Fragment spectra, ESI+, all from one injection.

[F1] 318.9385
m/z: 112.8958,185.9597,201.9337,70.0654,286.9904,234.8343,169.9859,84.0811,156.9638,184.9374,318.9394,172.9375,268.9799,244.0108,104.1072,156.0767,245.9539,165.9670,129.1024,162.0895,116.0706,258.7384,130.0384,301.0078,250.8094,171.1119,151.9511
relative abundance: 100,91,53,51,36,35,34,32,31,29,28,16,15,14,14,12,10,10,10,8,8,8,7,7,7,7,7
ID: Reads as inorganic or metal-containing ion. Retention time: 0.2 min.

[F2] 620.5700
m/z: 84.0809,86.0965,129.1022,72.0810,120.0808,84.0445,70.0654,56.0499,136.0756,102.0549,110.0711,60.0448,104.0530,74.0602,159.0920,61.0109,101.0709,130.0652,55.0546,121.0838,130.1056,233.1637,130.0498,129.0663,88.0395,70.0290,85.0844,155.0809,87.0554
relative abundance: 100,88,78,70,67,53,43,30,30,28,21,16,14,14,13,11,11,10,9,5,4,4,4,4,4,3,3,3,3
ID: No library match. No formula scored well. Low-mass fragments fit 159.0920 C10H11N2+, 136.0756 C8H10NO+, 130.0652 C9H8N+, 129.1022 C6H13N2O+, 120.0808 C8H10N+, 110.0711 C5H8N3+, 102.0549 C4H8NO2+, 101.0709 C4H9N2O+, 86.0965 C5H12N+, 84.0809 C5H10N+, 84.0445 C4H6NO+, 74.0602 C3H8NO+, 72.0810 C4H10N+, 70.0654 C4H8N+, 60.0448 C2H6NO+, 56.0499 C3H6N+, 55.0546 C4H7+. Commonly read as 136.0756 (tyrosine immonium), 120.0808 (phenylalanine immonium), 110.0711 (histidine immonium), though other structures fit. Retention time: 3.9 min.

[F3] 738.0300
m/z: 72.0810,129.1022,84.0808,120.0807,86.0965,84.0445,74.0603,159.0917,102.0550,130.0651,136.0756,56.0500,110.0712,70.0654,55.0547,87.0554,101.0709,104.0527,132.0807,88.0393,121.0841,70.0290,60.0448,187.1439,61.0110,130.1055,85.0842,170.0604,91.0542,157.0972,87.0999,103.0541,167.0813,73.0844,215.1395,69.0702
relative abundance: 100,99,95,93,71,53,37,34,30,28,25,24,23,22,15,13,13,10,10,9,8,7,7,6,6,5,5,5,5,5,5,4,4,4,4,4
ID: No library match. No formula scored well. Low-mass fragments fit 159.0917 C10H11N2+, 136.0756 C8H10NO+, 132.0807 C9H10N+, 130.0651 C9H8N+, 129.1022 C6H13N2O+, 120.0807 C8H10N+, 110.0712 C5H8N3+, 102.0550 C4H8NO2+, 101.0709 C4H9N2O+, 88.0393 C3H6NO2+, 87.0554 C3H7N2O+, 86.0965 C5H12N+, 84.0808 C5H10N+, 84.0445 C4H6NO+, 74.0603 C3H8NO+, 72.0810 C4H10N+, 70.0654 C4H8N+, 70.0290 C3H4NO+, 60.0448 C2H6NO+, 56.0500 C3H6N+, 55.0547 C4H7+. Commonly read as 159.0917 (tryptophan immonium), 136.0756 (tyrosine immonium), 130.0651 (indole methylene), though other structures fit. Retention time: 4.0 min.

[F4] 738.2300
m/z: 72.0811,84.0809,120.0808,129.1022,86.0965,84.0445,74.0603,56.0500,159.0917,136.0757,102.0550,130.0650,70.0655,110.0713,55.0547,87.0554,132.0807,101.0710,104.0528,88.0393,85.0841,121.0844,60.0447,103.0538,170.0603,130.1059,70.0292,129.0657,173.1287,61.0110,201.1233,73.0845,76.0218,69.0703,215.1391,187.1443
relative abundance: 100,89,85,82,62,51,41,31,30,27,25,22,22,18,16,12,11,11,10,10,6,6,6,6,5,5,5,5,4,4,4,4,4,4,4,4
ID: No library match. Formula candidates: C27H40N5O19+ (score 0.10, explains 97%). Low-mass fragments fit 159.0917 C10H11N2+, 136.0757 C8H10NO+, 132.0807 C9H10N+, 130.0650 C9H8N+, 129.1022 C6H13N2O+, 120.0808 C8H10N+, 110.0713 C5H8N3+, 103.0538 C8H7+, 102.0550 C4H8NO2+, 101.0710 C4H9N2O+, 88.0393 C3H6NO2+, 87.0554 C3H7N2O+, 86.0965 C5H12N+, 84.0809 C5H10N+, 84.0445 C4H6NO+, 74.0603 C3H8NO+, 72.0811 C4H10N+, 70.0655 C4H8N+, 60.0447 C2H6NO+, 56.0500 C3H6N+, 55.0547 C4H7+. Commonly read as 159.0917 (tryptophan immonium), 136.0757 (tyrosine immonium), 130.0650 (indole methylene), though other structures fit. Retention time: 4.0 min.

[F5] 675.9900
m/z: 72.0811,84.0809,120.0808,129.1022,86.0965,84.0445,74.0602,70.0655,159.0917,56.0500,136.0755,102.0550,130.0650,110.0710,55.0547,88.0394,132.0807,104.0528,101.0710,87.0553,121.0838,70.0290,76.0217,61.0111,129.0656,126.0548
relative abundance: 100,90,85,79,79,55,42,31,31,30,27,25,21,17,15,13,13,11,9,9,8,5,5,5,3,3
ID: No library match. No formula scored well. Low-mass fragments fit 159.0917 C10H11N2+, 136.0755 C8H10NO+, 132.0807 C9H10N+, 130.0650 C9H8N+, 129.1022 C6H13N2O+, 120.0808 C8H10N+, 110.0710 C5H8N3+, 102.0550 C4H8NO2+, 101.0710 C4H9N2O+, 88.0394 C3H6NO2+, 87.0553 C3H7N2O+, 86.0965 C5H12N+, 84.0809 C5H10N+, 84.0445 C4H6NO+, 74.0602 C3H8NO+, 72.0811 C4H10N+, 70.0655 C4H8N+, 56.0500 C3H6N+, 55.0547 C4H7+. Commonly read as 159.0917 (tryptophan immonium), 136.0755 (tyrosine immonium), 130.0650 (indole methylene), though other structures fit. Retention time: 4.1 min.

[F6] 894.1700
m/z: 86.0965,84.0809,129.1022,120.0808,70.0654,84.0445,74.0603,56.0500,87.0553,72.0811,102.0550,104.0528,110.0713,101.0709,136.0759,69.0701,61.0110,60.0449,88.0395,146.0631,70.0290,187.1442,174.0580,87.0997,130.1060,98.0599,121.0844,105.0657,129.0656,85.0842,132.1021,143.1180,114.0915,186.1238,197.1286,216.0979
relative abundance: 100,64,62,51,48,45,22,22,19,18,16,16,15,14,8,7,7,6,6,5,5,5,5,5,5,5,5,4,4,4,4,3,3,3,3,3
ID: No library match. No formula scored well. Low-mass fragments fit 136.0759 C8H10NO+, 129.1022 C6H13N2O+, 120.0808 C8H10N+, 110.0713 C5H8N3+, 102.0550 C4H8NO2+, 101.0709 C4H9N2O+, 88.0395 C3H6NO2+, 87.0553 C3H7N2O+, 86.0965 C5H12N+, 84.0809 C5H10N+, 84.0445 C4H6NO+, 74.0603 C3H8NO+, 72.0811 C4H10N+, 70.0654 C4H8N+, 70.0290 C3H4NO+, 69.0701 C5H9+, 60.0449 C2H6NO+, 56.0500 C3H6N+. Commonly read as 120.0808 (phenylalanine immonium), 110.0713 (histidine immonium), 86.0965 (leucine or isoleucine immonium), though other structures fit. Retention time: 4.4 min.

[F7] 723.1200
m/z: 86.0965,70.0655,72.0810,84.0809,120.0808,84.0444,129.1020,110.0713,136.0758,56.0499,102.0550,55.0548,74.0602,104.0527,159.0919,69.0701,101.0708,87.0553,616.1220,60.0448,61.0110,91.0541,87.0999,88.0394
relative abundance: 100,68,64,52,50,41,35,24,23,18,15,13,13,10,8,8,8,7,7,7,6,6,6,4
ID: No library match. No formula scored well. Low-mass fragments fit 159.0919 C10H11N2+, 136.0758 C8H10NO+, 129.1020 C6H13N2O+, 120.0808 C8H10N+, 110.0713 C5H8N3+, 102.0550 C4H8NO2+, 101.0708 C4H9N2O+, 91.0541 C7H7+, 87.0553 C3H7N2O+, 86.0965 C5H12N+, 84.0809 C5H10N+, 84.0444 C4H6NO+, 74.0602 C3H8NO+, 72.0810 C4H10N+, 70.0655 C4H8N+, 69.0701 C5H9+, 60.0448 C2H6NO+, 56.0499 C3H6N+, 55.0548 C4H7+. Commonly read as 136.0758 (tyrosine immonium), 120.0808 (phenylalanine immonium), 110.0713 (histidine immonium), though other structures fit. Retention time: 4.8 min.

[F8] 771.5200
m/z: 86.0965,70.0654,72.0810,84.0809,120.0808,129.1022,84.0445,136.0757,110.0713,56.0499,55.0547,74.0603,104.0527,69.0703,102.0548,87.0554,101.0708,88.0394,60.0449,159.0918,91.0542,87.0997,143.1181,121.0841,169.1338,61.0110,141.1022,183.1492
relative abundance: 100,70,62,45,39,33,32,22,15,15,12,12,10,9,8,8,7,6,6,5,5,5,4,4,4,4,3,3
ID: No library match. No formula scored well. Low-mass fragments fit 159.0918 C10H11N2+, 136.0757 C8H10NO+, 129.1022 C6H13N2O+, 120.0808 C8H10N+, 110.0713 C5H8N3+, 102.0548 C4H8NO2+, 101.0708 C4H9N2O+, 88.0394 C3H6NO2+, 87.0554 C3H7N2O+, 86.0965 C5H12N+, 84.0809 C5H10N+, 84.0445 C4H6NO+, 74.0603 C3H8NO+, 72.0810 C4H10N+, 70.0654 C4H8N+, 69.0703 C5H9+, 60.0449 C2H6NO+, 56.0499 C3H6N+, 55.0547 C4H7+. Commonly read as 136.0757 (tyrosine immonium), 120.0808 (phenylalanine immonium), 110.0713 (histidine immonium), though other structures fit. Retention time: 4.8 min.

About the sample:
Organism: Mus musculus
Acquired on: Q Exactive
Study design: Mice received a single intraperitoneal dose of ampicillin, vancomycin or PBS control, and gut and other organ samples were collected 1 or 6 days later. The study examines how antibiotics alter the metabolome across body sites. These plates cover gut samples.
Material: duodenum
Extract: methanol-water (1:1)
Method: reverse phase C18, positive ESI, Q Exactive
Data set: ABX 3D Mouse Plates 1-16
Keywords: 3DMouse
Accession: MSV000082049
